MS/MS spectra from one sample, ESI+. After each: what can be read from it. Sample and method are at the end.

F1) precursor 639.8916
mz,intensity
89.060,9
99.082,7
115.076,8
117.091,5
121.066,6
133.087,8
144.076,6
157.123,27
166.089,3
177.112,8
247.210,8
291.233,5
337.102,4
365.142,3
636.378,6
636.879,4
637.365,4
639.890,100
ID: Small ions: 99.082 C6H11O+, 89.060 C4H9O2+. Commonly read as 89.060 (polyethylene glycol unit), though other structures fit. Formula: undetermined. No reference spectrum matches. Observed at 7.0 min.

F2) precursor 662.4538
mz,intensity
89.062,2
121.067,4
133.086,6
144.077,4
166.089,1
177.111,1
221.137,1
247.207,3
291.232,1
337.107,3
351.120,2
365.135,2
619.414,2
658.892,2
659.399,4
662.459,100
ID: Ion formula probably C34H64NO11+. This spectrum alone may not be enough to confirm it. Observed at 7.0 min.
Assigned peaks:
291.232 = C19H31O2+
247.207 = C17H27O+
221.137 = C10H21O5+
177.111 = C8H17O4+
133.086 = C6H13O3+
121.067 = C8H9O+

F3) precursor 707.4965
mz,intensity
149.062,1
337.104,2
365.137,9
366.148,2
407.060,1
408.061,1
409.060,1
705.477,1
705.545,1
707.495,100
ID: Ion formula probably C35H72NaO12+. This ion alone may not settle the call. Observed at 7.3 min.

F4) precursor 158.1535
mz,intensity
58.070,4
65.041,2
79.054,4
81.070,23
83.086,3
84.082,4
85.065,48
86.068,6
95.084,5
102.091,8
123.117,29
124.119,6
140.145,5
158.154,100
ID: [M+H]+ of C9H19NO; best candidate, uncertain: 2,2,6,6-Tetramethyl-4-piperidinol, CC1(C)CC(O)CC(C)(C)N1. Observed at 0.3 min.
Chance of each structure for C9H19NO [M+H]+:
0.54 2,2,6,6-Tetramethyl-4-piperidinol, CC1(C)CC(O)CC(C)(C)N1
0.06 6-ethyl-2,2-dimethylpiperidin-4-ol, CCC1CC(O)CC(C)(C)N1
0.03 5-amino-1,3,3-trimethylcyclohexan-1-ol, CC1(C)CC(N)CC(C)(O)C1
0.37 none of these
Assigned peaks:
158.154 = precursor
140.145 = C9H18N+ (loss of H2O)
123.117 = C9H15+ (loss of H2O + NH3)
102.091 = C5H12NO+ (loss of C4H8)
95.084 = C7H11+ (loss of C2H9NO)
85.065 = C5H9O+ (loss of C4H11N)
84.082 = C5H10N+ (loss of C4H10O)
83.086 = C6H11+ (loss of C3H9NO)
81.070 = C6H9+ (loss of C3H11NO)
79.054 = C6H7+ (loss of C3H13NO)

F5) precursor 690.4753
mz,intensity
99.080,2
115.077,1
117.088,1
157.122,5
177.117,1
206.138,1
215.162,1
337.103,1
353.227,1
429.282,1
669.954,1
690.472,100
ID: Small ions: 115.077 C6H11O2+. Tentative formulas, best first: C43H64NO6+ 0.16; C36H68NO11+ 0.09. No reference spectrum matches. Observed at 9.8 min.

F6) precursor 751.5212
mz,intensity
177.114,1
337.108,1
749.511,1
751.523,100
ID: The ion is C37H76NaO13+. This ion alone may not settle the call. Observed at 7.3 min.

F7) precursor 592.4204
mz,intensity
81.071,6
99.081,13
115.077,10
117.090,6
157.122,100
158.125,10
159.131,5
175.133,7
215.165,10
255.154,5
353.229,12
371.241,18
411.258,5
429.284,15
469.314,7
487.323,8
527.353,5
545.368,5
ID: Small ions: 81.071 C6H9+. Tentative formulas, best first: C32H59NNaO7+ 0.13. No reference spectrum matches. Observed at 9.2 min.

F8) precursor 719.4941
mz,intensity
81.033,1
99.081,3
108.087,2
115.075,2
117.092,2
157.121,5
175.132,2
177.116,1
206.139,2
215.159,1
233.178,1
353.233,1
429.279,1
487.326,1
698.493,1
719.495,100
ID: Ion formula probably C36H72NaO12+. Observed at 9.9 min.
Chance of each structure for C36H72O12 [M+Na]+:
0.11 C=CCOCC(C)OCC(C)OCC(C)OCC(C)OCC(C)OCC(C)OCC(C)OCC(C)OCC(C)OCC(C)OCC(C)O (in silico)
0.89 none of these
Assigned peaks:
719.495 = precursor
487.326 = C24H48NaO8+
429.279 = C21H42NaO7+
233.178 = C12H25O4+
175.132 = C9H19O3+
157.121 = C9H17O2+
117.092 = C6H13O2+
115.075 = C6H11O2+
99.081 = C6H11O+

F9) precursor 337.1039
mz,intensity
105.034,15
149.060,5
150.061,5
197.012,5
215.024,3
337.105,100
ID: [M+Na]+ of C18H18O5; probably Diethylene glycol dibenzoate, O=C(OCCOCCOC(=O)c1ccccc1)c1ccccc1 or a near isomer. Observed at 0.0 min.
Chance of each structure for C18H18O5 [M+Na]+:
0.37 Diethylene glycol dibenzoate, O=C(OCCOCCOC(=O)c1ccccc1)c1ccccc1
0.63 none of these
Assigned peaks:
337.105 = precursor
149.060 = C9H9O2+
105.034 = C7H5O+

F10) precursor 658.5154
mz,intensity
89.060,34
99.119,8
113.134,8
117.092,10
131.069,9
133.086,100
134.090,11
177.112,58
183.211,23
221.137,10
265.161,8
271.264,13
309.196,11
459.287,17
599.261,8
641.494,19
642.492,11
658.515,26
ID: Ion C33H72NO11+, likely [M+NH4]+ of C33H68O11; structure open. Observed at 7.4 min.
Chance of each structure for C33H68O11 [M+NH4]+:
0.26 C13-Alcohol-10-ethoxylate, CCCCCCCCCCCCCOCCOCCOCCOCCOCCOCCOCCOCCOCCOCCO
0.09 CC(C)CCCCCCCCCCOCCOCCOCCOCCOCCOCCOCCOCCOCCOCCO
0.65 none of these
Assigned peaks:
658.515 = precursor
271.264 = C17H35O2+
265.161 = C19H21O+
221.137 = C10H21O5+
183.211 = C13H27+
177.112 = C8H17O4+
133.086 = C6H13O3+
131.069 = C6H11O3+
117.092 = C6H13O2+
113.134 = C8H17+
99.119 = C7H15+
89.060 = C4H9O2+

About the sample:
Mass spectrometer: maXis
Run type: blank
Method: C18 RP-UPLC maXis Impact positive mode
